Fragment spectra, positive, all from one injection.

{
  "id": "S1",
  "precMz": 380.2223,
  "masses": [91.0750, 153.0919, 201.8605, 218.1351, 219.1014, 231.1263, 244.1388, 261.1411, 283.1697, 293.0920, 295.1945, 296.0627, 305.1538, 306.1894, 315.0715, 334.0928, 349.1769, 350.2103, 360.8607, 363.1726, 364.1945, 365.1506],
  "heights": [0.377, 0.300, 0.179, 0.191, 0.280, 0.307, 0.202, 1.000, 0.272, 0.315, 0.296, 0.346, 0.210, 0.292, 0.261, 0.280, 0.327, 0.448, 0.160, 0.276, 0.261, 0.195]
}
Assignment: Precursor loses CH2O to 350.2103, CH5N to 349.1769. Fragments with one fitting formula: 91.0750 C4H11O2+. Eluted at 3.1 min.

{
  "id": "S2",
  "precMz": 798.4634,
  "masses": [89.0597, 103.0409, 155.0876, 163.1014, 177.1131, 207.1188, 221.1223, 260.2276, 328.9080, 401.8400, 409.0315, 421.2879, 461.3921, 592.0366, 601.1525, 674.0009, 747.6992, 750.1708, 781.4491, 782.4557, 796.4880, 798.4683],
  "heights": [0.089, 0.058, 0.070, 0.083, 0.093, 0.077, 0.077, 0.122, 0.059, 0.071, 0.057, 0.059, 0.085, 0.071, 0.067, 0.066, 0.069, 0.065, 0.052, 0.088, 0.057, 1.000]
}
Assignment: Fragments with one fitting formula: 89.0597 C4H9O2+. Often a marker: 89.0597 (polyethylene glycol unit); isomers are possible. Eluted at 3.2 min.

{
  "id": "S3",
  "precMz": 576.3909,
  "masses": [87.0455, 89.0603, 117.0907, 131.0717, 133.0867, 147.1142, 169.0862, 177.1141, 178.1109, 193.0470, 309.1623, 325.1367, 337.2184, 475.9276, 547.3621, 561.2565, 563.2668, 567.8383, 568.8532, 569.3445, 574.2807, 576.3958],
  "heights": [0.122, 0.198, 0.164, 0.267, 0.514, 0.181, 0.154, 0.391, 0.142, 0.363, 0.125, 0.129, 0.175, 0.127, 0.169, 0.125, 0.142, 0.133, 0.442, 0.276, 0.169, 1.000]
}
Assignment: Fragments with one fitting formula: 89.0603 C4H9O2+, 87.0455 C4H7O2+. Often a marker: 89.0603 (polyethylene glycol unit); isomers are possible. Eluted at 3.5 min.

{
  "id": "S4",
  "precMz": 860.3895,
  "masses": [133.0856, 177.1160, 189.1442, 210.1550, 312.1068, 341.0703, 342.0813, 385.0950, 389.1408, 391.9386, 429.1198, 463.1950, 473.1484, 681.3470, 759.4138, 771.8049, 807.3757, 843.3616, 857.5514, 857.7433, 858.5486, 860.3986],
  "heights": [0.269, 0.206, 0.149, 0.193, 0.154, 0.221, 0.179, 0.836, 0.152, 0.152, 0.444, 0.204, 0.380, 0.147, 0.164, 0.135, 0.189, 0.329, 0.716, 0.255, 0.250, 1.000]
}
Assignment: Precursor loses NH3 to 843.3616. Eluted at 4.5 min.

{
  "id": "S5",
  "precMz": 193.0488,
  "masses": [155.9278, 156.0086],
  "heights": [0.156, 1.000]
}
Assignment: Ion formula probably C10H9O4+. May be an in-source fragment. Much of the strong signal is not assigned to this ion. Eluted at 5.1 min.

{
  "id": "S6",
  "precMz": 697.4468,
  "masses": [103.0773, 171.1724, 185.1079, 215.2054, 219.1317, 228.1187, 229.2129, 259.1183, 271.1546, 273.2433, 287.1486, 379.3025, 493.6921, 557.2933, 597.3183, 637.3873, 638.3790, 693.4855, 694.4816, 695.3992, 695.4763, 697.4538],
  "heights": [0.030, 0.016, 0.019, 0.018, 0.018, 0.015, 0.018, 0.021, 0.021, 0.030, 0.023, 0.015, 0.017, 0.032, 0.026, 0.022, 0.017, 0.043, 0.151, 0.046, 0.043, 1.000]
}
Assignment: Precursor loses C3H9N to 638.3790. Eluted at 6.6 min.

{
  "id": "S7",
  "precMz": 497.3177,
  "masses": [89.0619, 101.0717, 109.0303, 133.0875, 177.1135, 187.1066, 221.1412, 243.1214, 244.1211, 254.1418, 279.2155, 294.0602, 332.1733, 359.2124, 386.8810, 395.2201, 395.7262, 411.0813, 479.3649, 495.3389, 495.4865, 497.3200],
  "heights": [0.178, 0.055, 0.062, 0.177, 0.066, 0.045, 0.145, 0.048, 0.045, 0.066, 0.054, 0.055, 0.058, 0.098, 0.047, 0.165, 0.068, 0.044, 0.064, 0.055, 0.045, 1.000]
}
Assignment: Fragments with one fitting formula: 101.0717 C4H9N2O+. Eluted at 6.8 min.

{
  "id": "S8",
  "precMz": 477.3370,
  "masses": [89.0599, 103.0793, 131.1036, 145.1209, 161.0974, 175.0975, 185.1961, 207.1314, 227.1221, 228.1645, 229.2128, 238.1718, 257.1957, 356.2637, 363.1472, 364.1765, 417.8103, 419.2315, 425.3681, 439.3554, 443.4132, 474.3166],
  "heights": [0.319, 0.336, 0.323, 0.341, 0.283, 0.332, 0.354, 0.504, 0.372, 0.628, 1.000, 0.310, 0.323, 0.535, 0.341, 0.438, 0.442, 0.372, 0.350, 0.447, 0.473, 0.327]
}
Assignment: Ion formula probably C30H46NaO3+. This ion alone may not settle the call. Much of the strong signal is not assigned to this ion. Eluted at 7.5 min.

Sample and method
Source: Homo sapiens
Acquired on: maXis
Preparation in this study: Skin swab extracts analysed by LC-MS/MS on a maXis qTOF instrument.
Material: skin swab extract
Project: skin swabs
